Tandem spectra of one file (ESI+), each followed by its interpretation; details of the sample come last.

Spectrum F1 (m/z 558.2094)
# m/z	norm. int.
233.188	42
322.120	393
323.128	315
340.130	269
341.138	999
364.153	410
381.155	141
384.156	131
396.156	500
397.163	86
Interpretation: No confident formula. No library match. Observed at 472 s.

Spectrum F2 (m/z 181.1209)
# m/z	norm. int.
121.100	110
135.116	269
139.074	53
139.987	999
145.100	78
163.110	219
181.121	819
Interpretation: Composition C11H17O2+; not identified further. Observed at 503 s.

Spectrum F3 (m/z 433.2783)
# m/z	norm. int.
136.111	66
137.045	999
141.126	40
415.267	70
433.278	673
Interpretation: Best ion formula, uncertain: C23H37N4O4+. (p = 0.61). Observed at 508 s.
Peak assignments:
  m/z 136.111 C9H14N+
  m/z 137.045 C5H5N4O+
  m/z 141.126 C9H17O+
  m/z 415.267 C23H35N4O3+ (H2O lost)
  m/z 433.278 precursor

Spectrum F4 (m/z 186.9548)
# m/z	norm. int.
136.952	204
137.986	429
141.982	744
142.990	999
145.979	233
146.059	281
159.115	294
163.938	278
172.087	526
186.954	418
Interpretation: No confident formula. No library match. Observed at 505 s.

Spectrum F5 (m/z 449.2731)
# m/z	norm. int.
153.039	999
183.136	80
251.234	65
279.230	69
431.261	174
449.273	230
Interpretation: Mass differences fit H2O to 431.261. Tentative formulas, best first: C23H37N4O5+ (score 0.50, explains 100%). The first would be C23H36N4O5 as [M+H]+. Assuming C23H37N4O5+: assigned ions: 431.261 C23H35N4O4+, 279.230 C18H31O2+, 251.234 C17H31O+, 183.136 C11H19O2+, 153.039 C5H5N4O2+. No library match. Observed at 502 s.

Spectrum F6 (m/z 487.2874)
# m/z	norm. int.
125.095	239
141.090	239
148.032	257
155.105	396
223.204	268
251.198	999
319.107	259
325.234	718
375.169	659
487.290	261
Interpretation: Best ion formula, uncertain: C26H39N4O5+. This ion alone may not settle the call. (p = 0.83). Observed at 470 s.
Peak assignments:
  m/z 125.095 C8H13O+
  m/z 141.090 C8H13O2+
  m/z 155.105 C9H15O2+
  m/z 223.204 C15H27O+
  m/z 251.198 C16H27O2+
  m/z 325.234 C19H33O4+
  m/z 487.290 precursor

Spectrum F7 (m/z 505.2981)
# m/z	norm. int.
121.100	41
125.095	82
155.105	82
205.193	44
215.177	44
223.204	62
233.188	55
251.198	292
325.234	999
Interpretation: Mass differences fit C6H12O6 to 325.234. Fragments with one fitting formula: 155.105 C9H15O2+, 125.095 C8H13O+. Tentative formulas, best first: C26H41N4O6+ (score 0.25, explains 85%). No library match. Observed at 485 s.

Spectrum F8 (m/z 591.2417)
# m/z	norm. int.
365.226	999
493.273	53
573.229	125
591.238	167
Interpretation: Tentative formulas, best first: C25H46NaO10P2+ (score 0.42, explains 93%). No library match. Observed at 466 s.

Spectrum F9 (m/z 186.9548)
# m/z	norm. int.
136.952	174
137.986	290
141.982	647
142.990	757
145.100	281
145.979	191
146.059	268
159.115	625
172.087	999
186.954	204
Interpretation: No confident formula. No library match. Observed at 512 s.

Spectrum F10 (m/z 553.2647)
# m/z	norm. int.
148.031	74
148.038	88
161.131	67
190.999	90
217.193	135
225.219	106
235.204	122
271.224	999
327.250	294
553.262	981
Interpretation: Fragments with one fitting formula: 161.131 C12H17+. Tentative formulas, best first: C26H41N4O7S+ (score 0.47, explains 88%). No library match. Observed at 481 s.

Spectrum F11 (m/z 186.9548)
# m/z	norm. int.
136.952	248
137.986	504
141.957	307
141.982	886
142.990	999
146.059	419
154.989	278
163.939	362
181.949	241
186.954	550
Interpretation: Likely inorganic or metal-containing ion. (p = 0.80). Observed at 492 s.

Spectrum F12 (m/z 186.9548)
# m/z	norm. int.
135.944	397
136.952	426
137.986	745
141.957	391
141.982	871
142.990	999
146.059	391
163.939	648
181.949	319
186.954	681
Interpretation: Likely inorganic or metal-containing ion. (p = 0.80). Observed at 473 s.

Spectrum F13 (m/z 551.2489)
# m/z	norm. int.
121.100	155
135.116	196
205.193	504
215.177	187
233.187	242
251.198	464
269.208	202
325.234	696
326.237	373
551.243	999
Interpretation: Fragments with one fitting formula: 135.116 C10H15+, 121.100 C9H13+. No confident formula. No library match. Observed at 478 s.

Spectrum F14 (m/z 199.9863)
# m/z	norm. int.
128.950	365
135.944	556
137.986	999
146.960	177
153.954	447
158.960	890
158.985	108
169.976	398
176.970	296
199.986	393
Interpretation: Likely inorganic or metal-containing ion. (p = 0.80). Observed at 468 s.

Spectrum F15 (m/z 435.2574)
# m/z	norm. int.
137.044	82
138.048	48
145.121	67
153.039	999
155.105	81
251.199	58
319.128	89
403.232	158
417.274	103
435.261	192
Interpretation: Best ion formula, uncertain: C22H35N4O5+. (p = 0.53). Observed at 494 s.
Peak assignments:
  m/z 137.044 C5H5N4O+
  m/z 145.121 C8H17O2+
  m/z 153.039 C5H5N4O2+
  m/z 155.105 C9H15O2+
  m/z 251.199 C16H27O2+
  m/z 435.261 precursor

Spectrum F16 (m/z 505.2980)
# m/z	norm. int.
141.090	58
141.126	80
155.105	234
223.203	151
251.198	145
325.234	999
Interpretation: Mass differences fit C6H12O6 to 325.234. Fragments with one fitting formula: 155.105 C9H15O2+, 141.126 C9H17O+, 141.090 C8H13O2+. Tentative formulas, best first: C25H45O10+ (score 0.25, explains 89%). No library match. Observed at 469 s.

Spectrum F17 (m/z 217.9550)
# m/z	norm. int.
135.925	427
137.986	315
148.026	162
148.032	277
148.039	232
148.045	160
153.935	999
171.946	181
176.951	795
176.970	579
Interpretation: Likely inorganic or metal-containing ion. (p = 0.80). Observed at 468 s.

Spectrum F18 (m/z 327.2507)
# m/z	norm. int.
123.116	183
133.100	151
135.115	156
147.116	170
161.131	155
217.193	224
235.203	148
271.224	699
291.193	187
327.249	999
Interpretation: A weak lead: MG 16:2, C19H34O4, [M+H]+. (p = 0.54). Observed at 488 s.
Peak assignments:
  m/z 123.116 C9H15+
  m/z 133.100 C10H13+
  m/z 135.115 C10H15+
  m/z 147.116 C11H15+
  m/z 161.131 C12H17+
  m/z 217.193 C16H25+
  m/z 235.203 C16H27O+ (C3H8O3 lost)
  m/z 271.224 C16H31O3+ (C3H4O lost)
  m/z 327.249 precursor

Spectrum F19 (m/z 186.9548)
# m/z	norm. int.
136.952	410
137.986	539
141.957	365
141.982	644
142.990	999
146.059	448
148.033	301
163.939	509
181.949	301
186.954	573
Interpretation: Likely inorganic or metal-containing ion. (p = 0.80). Observed at 480 s.

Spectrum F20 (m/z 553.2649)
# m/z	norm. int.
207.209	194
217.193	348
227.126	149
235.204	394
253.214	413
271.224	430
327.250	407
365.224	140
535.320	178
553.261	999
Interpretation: Tentative formulas, best first: C26H41N4O7S+ (score 0.10, explains 88%). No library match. Observed at 509 s.

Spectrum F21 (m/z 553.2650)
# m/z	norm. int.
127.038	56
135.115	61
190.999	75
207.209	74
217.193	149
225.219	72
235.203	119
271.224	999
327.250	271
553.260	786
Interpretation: Fragments with one fitting formula: 135.115 C10H15+, 127.038 C6H7O3+. Tentative formulas, best first: C26H41N4O7S+ (score 0.12, explains 96%). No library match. Observed at 474 s.

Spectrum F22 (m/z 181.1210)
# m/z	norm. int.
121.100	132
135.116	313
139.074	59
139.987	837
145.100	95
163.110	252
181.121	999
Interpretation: Composition C11H17O2+; not identified further. Observed at 483 s.

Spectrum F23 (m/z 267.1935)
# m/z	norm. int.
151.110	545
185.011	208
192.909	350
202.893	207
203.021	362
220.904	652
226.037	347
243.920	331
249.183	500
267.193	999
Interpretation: Likely formula C16H26O3 ([M+H]+, ion C16H27O3+). Observed at 504 s.

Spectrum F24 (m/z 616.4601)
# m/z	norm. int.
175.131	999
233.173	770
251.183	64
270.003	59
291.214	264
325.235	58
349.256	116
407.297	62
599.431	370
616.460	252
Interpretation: [M+NH4]+ of C30H62O11; a weak lead is PPG (10), CC(O)COC(C)COC(C)COC(C)COC(C)COC(C)COC(C)COC(C)COC(C)COC(C)CO or something close to it. (p = 0.70). Observed at 485 s.
Peak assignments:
  m/z 175.131 C9H19O3+
  m/z 233.173 C12H25O4+
  m/z 251.183 C12H27O5+
  m/z 291.214 C15H31O5+
  m/z 325.235 C19H33O4+
  m/z 599.431 C30H63O11+ (NH3 lost)
  m/z 616.460 precursor
Chance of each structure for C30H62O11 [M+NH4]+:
  PPG (10), CC(O)COC(C)COC(C)COC(C)COC(C)COC(C)COC(C)COC(C)COC(C)COC(C)CO, p=0.27
  other, p=0.73

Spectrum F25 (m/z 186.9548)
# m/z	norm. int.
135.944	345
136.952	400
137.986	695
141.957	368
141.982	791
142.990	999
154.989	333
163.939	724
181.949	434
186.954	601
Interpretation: Likely inorganic or metal-containing ion. (p = 0.80). Observed at 466 s.

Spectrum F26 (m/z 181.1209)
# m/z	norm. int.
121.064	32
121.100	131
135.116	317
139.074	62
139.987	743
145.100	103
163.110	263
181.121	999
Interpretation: Composition C11H17O2+; not identified further. (p = 1.00). Observed at 473 s.
Peak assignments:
  m/z 121.064 C8H9O+ (C3H8O lost)
  m/z 121.100 C9H13+ (C2H4O2 lost)
  m/z 135.116 C10H15+ (CH2O2 lost)
  m/z 139.074 C8H11O2+ (C3H6 lost)
  m/z 145.100 C11H13+ (2 H2O lost)
  m/z 163.110 C11H15O+ (H2O lost)
  m/z 181.121 precursor

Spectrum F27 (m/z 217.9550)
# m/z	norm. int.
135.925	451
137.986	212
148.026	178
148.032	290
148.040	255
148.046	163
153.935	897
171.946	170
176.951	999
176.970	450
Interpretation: Likely inorganic or metal-containing ion. (p = 0.80). Observed at 477 s.

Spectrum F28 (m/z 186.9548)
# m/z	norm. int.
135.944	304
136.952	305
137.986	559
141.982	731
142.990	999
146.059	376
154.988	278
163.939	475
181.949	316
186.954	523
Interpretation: Likely inorganic or metal-containing ion. (p = 0.80). Observed at 486 s.

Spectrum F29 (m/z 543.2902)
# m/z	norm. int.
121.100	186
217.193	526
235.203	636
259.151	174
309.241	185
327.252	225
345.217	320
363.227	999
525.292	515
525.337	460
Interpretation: Mass differences fit C6H12O6 to 363.227. Fragments with one fitting formula: 121.100 C9H13+. No confident formula. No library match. Observed at 508 s.

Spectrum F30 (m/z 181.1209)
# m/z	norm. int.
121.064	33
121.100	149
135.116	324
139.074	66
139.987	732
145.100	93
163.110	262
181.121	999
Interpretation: Composition C11H17O2+; not identified further. (p = 1.00). Observed at 467 s.
Peak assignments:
  m/z 121.064 C8H9O+ (C3H8O lost)
  m/z 121.100 C9H13+ (C2H4O2 lost)
  m/z 135.116 C10H15+ (CH2O2 lost)
  m/z 139.074 C8H11O2+ (C3H6 lost)
  m/z 145.100 C11H13+ (2 H2O lost)
  m/z 163.110 C11H15O+ (H2O lost)
  m/z 181.121 precursor

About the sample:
MS platform: Orbitrap Fusion
Study design: Interlaboratory comparison of LC-MS profiling of marine dissolved organic matter and algal extracts. Samples include algal extract alone, a marine DOM matrix, and mixtures of algal extract with the matrix at different proportions.
Preparation in this study: Positive mode LC-MS/MS on an Orbitrap Fusion; MS2 acquisition.
Method: positive mode, MS2, Orbitrap Fusion
Data set: DOM Interlab-LCMS 2021 - lab20
